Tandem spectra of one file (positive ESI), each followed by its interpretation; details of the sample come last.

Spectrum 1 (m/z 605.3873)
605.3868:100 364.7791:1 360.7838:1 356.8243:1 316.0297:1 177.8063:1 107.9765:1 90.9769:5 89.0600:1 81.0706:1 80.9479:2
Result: Fragments with one fitting formula: 89.0600 C4H9O2+, 81.0706 C6H9+. Often a marker: 89.0600 (polyethylene glycol unit); isomers are possible. No formula scored well. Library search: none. Elutes at 48.6 min.

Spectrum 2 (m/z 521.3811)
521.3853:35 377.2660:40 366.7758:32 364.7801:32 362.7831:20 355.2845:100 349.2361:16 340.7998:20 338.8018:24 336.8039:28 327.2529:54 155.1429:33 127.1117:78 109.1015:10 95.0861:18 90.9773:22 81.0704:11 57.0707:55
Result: C29H54NaO6+; most likely C29H54O6 as [M+Na]+. No structure assigned. Elutes at 48.8 min.
Peak formulas, by exact mass: 57.0707 = C4H9+; 81.0704 = C6H9+; 95.0861 = C7H11+; 109.1015 = C8H13+; 127.1117 = C8H15O+; 155.1429 = C10H19O+; 327.2529 = C19H35O4+; 349.2361 = C19H34NaO4+; 355.2845 = C21H39O4+; 377.2660 = C21H38NaO4+; 521.3853 = C29H54NaO6+ (precursor)

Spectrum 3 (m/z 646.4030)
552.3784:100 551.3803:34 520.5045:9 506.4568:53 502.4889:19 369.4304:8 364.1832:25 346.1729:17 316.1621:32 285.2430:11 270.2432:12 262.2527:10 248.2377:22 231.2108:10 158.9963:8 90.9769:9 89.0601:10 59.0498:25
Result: Fragments with one fitting formula: 89.0601 C4H9O2+, 59.0498 C3H7O+. No formula scored well. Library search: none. Elutes at 49.3 min.

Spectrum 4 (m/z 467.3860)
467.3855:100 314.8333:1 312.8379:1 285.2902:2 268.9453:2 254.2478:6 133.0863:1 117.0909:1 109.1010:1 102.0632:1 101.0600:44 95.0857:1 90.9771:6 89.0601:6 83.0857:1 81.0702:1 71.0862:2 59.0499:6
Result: Fragments with one fitting formula: 101.0600 C5H9O2+, 89.0601 C4H9O2+. No formula scored well. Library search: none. Elutes at 48.8 min.

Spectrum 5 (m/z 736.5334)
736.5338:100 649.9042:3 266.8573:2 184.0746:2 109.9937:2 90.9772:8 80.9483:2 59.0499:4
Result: The ion is C40H75NNaO9+. This ion alone may not settle the call. Elutes at 49.2 min.

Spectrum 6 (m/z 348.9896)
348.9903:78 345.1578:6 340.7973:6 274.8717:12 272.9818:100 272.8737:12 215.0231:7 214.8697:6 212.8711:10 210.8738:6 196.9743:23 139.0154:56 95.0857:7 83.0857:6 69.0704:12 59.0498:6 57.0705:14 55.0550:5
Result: [M+Na]+ of C9H18Cl3O4P; probably Tris(1-chloro-2-propyl)phosphate, CC(CCl)OP(=O)(OC(C)CCl)OC(C)CCl or a near isomer. Class: Organic phosphoric acids and derivatives. Elutes at 49.0 min.
Ranked candidates for C9H18Cl3O4P [M+Na]+: Tris(1-chloro-2-propyl)phosphate, CC(CCl)OP(=O)(OC(C)CCl)OC(C)CCl 29%; Tris(3-chloropropyl) phosphate, O=P(OCCCCl)(OCCCCl)OCCCCl 5%; bis(1-chloropropan-2-yl) 2-chloropropyl phosphate, CC(Cl)COP(=O)(OC(C)CCl)OC(C)CCl 4%; Tris(2-chloropropyl) phosphate, CC(Cl)COP(=O)(OCC(C)Cl)OCC(C)Cl 3%; not listed 59%
Peak formulas, by exact mass: 55.0550 = C4H7+; 57.0705 = C4H9+; 59.0498 = C3H7O+; 69.0704 = C5H9+; 83.0857 = C6H11+; 95.0857 = C7H11+; 215.0231 = C6H13ClO4P+; 272.9818 = C6H13Cl2NaO4P+ (C3H5Cl lost); 348.9903 = C9H18Cl3NaO4P+ (precursor)

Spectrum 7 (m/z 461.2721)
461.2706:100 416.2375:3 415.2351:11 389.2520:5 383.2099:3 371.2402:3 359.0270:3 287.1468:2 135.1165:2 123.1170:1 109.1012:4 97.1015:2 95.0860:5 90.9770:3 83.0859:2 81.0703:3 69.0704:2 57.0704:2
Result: Ion formula probably C21H42NaO9+. The call may need more than this one scan. Elutes at 49.0 min.
Peak formulas, by exact mass: 57.0704 = C4H9+; 69.0704 = C5H9+; 81.0703 = C6H9+; 83.0859 = C6H11+; 95.0860 = C7H11+; 97.1015 = C7H13+; 109.1012 = C8H13+; 123.1170 = C9H15+; 135.1165 = C10H15+; 287.1468 = C12H24NaO6+; 371.2402 = C18H36NaO6+ (C3H6O3 lost); 389.2520 = C18H38NaO7+ (C3H4O2 lost); 461.2706 = C21H42NaO9+ (precursor)

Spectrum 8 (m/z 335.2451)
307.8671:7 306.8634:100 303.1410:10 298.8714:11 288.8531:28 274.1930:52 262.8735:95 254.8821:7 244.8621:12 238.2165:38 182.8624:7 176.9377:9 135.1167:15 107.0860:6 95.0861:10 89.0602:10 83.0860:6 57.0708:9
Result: Fragments with one fitting formula: 135.1167 C10H15+, 107.0860 C8H11+, 95.0861 C7H11+, 89.0602 C4H9O2+, 83.0860 C6H11+. No formula scored well. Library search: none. Elutes at 48.9 min.

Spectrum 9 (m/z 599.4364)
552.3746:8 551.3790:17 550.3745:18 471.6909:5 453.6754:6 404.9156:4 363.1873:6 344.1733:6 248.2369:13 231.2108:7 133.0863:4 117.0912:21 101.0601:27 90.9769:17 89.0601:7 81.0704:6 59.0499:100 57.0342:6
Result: [M+H]+ of C30H62O11; probably PPG (10), CC(O)COC(C)COC(C)COC(C)COC(C)COC(C)COC(C)COC(C)COC(C)COC(C)CO or a near isomer. Elutes at 49.2 min.
Ranked candidates for C30H62O11 [M+H]+: PPG (10), CC(O)COC(C)COC(C)COC(C)COC(C)COC(C)COC(C)COC(C)COC(C)COC(C)CO 26%; CC(O)COC(C)COC(C)COC(C)COC(C)COCC(C)OCC(C)OCC(C)OCC(C)OCC(C)O 3%; not listed 71%
Peak formulas, by exact mass: 57.0342 = C3H5O+; 59.0499 = C3H7O+; 81.0704 = C6H9+; 89.0601 = C4H9O2+; 101.0601 = C5H9O2+; 117.0912 = C6H13O2+; 133.0863 = C6H13O3+; 231.2108 = C17H27+; 551.3790 = C28H55O10+ (C2H8O lost)

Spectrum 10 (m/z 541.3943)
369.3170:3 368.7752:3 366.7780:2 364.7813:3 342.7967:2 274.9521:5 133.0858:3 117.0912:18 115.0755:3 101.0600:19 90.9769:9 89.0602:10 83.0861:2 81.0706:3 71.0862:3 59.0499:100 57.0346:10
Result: Tentatively PPG (9), CC(O)COC(C)COC(C)COC(C)COC(C)COC(C)COC(C)COC(C)COC(C)CO (C27H56O10, [M+H]+). Elutes at 48.8 min.
Ranked candidates for C27H56O10 [M+H]+: PPG (9), CC(O)COC(C)COC(C)COC(C)COC(C)COC(C)COC(C)COC(C)COC(C)CO 63%; not listed 37%
Peak formulas, by exact mass: 57.0346 = C3H5O+; 59.0499 = C3H7O+; 89.0602 = C4H9O2+; 101.0600 = C5H9O2+; 117.0912 = C6H13O2+

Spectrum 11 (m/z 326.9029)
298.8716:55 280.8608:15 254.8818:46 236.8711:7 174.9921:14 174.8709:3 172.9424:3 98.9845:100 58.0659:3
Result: Reads as inorganic or metal-containing ion. Elutes at 48.5 min.

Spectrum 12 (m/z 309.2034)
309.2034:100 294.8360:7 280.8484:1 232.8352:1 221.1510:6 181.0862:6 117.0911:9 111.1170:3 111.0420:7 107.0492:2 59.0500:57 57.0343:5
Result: [M+Na]+ of C16H30O4; a weak lead is 2,2,4-Trimethyl-1,3-pentadienol diisobutyrate, CC(C)C(=O)OCC(C)(C)C(OC(=O)C(C)C)C(C)C or something close to it. Elutes at 49.0 min.
Ranked candidates for C16H30O4 [M+Na]+: 2,2,4-Trimethyl-1,3-pentadienol diisobutyrate, CC(C)C(=O)OCC(C)(C)C(OC(=O)C(C)C)C(C)C 30%; not listed 70%
Peak formulas, by exact mass: 57.0343 = C3H5O+; 59.0500 = C3H7O+; 107.0492 = C7H7O+; 111.0420 = C4H8NaO2+; 111.1170 = C8H15+; 117.0911 = C6H13O2+; 221.1510 = C12H22NaO2+ (C4H8O2 lost); 309.2034 = C16H30NaO4+ (precursor)

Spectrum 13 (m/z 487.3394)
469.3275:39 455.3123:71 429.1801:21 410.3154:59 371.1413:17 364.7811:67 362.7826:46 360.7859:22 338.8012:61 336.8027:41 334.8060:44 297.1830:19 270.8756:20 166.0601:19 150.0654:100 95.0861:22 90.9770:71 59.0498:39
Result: Ion formula probably C28H48NaO5+. Elutes at 48.7 min.

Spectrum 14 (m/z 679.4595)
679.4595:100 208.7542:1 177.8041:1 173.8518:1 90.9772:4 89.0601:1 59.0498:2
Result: The ion is C33H68NaO12+. This ion alone may not settle the call. Elutes at 49.1 min.

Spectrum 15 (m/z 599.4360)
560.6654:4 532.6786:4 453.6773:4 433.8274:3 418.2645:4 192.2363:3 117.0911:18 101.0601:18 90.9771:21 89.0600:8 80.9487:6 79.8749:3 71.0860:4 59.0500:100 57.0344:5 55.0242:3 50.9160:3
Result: [M+H]+ of C30H62O11; a weak lead is CC(O)COC(C)COC(C)COC(C)COC(C)COCC(C)OCC(C)OCC(C)OCC(C)OCC(C)O or something close to it. Elutes at 48.7 min.
Ranked candidates for C30H62O11 [M+H]+: PPG (10), CC(O)COC(C)COC(C)COC(C)COC(C)COC(C)COC(C)COC(C)COC(C)COC(C)CO 30%; CC(O)COC(C)COC(C)COC(C)COC(C)COCC(C)OCC(C)OCC(C)OCC(C)OCC(C)O 13%; not listed 57%
Peak formulas, by exact mass: 57.0344 = C3H5O+; 59.0500 = C3H7O+; 71.0860 = C5H11+; 89.0600 = C4H9O2+; 101.0601 = C5H9O2+; 117.0911 = C6H13O2+

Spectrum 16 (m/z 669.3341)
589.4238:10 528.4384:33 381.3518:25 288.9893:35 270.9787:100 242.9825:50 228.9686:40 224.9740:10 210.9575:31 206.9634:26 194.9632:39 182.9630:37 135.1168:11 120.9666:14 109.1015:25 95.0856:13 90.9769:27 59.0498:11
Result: Fragments with one fitting formula: 135.1168 C10H15+, 109.1015 C8H13+, 95.0856 C7H11+, 59.0498 C3H7O+. No formula scored well. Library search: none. Elutes at 49.0 min.

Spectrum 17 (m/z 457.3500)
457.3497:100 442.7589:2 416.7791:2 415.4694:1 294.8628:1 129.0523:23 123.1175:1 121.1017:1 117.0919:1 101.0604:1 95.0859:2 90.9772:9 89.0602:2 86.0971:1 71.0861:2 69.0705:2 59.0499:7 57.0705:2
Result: Fragments with one fitting formula: 121.1017 C9H13+, 95.0859 C7H11+, 89.0602 C4H9O2+, 86.0971 C5H12N+, 71.0861 C5H11+, 69.0705 C5H9+, 57.0705 C4H9+. No formula scored well. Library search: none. Elutes at 49.1 min.

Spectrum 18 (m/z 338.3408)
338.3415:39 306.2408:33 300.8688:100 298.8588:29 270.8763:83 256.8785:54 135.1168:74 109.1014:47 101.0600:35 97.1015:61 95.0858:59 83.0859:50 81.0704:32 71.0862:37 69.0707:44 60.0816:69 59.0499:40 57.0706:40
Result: The ion is C22H44NO+. Elutes at 48.7 min.
Peak formulas, by exact mass: 57.0706 = C4H9+; 59.0499 = C3H7O+; 60.0816 = C3H10N+; 69.0707 = C5H9+; 71.0862 = C5H11+; 81.0704 = C6H9+; 83.0859 = C6H11+; 95.0858 = C7H11+; 97.1015 = C7H13+; 109.1014 = C8H13+; 135.1168 = C10H15+; 338.3415 = C22H44NO+ (precursor)

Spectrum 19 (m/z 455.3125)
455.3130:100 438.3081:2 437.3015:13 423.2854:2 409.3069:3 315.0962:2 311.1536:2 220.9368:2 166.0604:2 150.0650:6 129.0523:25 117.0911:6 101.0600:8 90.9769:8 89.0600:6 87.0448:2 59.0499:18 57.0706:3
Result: Ion formula probably C27H44NaO4+. This ion alone may not settle the call. Elutes at 48.7 min.
Peak formulas, by exact mass: 57.0706 = C4H9+; 59.0499 = C3H7O+; 87.0448 = C4H7O2+; 101.0600 = C5H9O2+; 117.0911 = C6H13O2+; 129.0523 = C4H10NaO3+; 455.3130 = C27H44NaO4+ (precursor)

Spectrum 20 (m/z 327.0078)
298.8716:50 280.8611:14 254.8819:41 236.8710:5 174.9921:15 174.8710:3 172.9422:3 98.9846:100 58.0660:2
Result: Ion formula probably C9H19Cl3O4P+. Elutes at 48.9 min.

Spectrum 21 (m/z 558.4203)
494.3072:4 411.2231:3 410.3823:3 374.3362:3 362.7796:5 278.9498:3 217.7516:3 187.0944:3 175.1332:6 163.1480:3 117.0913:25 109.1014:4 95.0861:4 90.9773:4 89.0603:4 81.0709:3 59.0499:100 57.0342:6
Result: Tentatively PPG (9), CC(O)COC(C)COC(C)COC(C)COC(C)COC(C)COC(C)COC(C)COC(C)CO (C27H56O10, [M+NH4]+). Elutes at 49.0 min.
Ranked candidates for C27H56O10 [M+NH4]+: PPG (9), CC(O)COC(C)COC(C)COC(C)COC(C)COC(C)COC(C)COC(C)COC(C)CO 57%; not listed 43%
Peak formulas, by exact mass: 57.0342 = C3H5O+; 59.0499 = C3H7O+; 89.0603 = C4H9O2+; 109.1014 = C8H13+; 117.0913 = C6H13O2+; 175.1332 = C9H19O3+

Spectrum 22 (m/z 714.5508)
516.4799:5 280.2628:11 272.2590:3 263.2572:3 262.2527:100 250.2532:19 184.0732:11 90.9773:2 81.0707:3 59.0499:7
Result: Likely the lipid HexCer 34:2;O3 (C40H75NO9, [M+H]+). Elutes at 48.6 min.
Peak formulas, by exact mass: 59.0499 = C3H7O+; 184.0732 = C9H12O4+•; 250.2532 = C17H32N+; 262.2527 = C18H32N+; 516.4799 = C34H62NO2+

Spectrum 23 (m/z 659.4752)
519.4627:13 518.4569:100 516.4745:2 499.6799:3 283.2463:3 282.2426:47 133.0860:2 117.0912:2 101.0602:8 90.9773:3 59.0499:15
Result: Likely the lipid PE-Cer 33:3;O3 (C35H67N2O7P, [M+H]+). Elutes at 49.0 min.
Peak formulas, by exact mass: 59.0499 = C3H7O+; 101.0602 = C5H9O2+; 282.2426 = C17H32NO2+; 518.4569 = C33H60NO3+

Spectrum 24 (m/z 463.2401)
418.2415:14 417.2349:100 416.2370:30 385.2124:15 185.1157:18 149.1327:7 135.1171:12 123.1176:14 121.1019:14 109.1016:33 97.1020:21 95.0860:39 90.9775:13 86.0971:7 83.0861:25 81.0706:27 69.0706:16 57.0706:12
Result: Neutral losses: CH2O2 to 417.2349. Fragments with one fitting formula: 149.1327 C11H17+, 135.1171 C10H15+, 123.1176 C9H15+, 121.1019 C9H13+, 109.1016 C8H13+, 97.1020 C7H13+, 95.0860 C7H11+, 86.0971 C5H12N+, 83.0861 C6H11+, 81.0706 C6H9+. No formula scored well. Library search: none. Elutes at 49.0 min.

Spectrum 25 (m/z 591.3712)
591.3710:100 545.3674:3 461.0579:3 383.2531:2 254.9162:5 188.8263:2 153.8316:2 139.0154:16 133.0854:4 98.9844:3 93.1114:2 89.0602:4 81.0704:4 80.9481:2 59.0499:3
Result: Neutral losses: CH2O2 to 545.3674. Fragments with one fitting formula: 89.0602 C4H9O2+, 81.0704 C6H9+, 59.0499 C3H7O+. Often a marker: 89.0602 (polyethylene glycol unit); isomers are possible. No formula scored well. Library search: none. Elutes at 48.7 min.

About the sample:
Organism or sample type: Bathymodiolus brooksi
Instrument: Q Exactive
Preparation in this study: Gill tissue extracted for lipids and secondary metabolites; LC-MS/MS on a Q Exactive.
Sample: material: gill tissue
Project: Bathymodiolus comp
Repository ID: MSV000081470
